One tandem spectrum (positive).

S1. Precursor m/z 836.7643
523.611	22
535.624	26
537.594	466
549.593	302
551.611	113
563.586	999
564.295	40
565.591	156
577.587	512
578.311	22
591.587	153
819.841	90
Ion formula C52H102NO6+; adduct and structure open. Likely class: Glycerolipids. This scan alone may not settle the call. Retention 4205 s.
Fragment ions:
537.594 C37H77O+
549.593 C38H77O+
551.611 C38H79O+
577.587 C39H77O2+

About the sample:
Organism: Mus musculus
Mass spectrometer: LTQ Orbitrap Velos
Treatment: mock infection (PBS)
Method: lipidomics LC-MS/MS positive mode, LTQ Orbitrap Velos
Material: lung
Time: 4 days
Title: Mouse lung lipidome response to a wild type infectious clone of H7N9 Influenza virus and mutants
Tags: omics, lipidomics, H7N9
MassIVE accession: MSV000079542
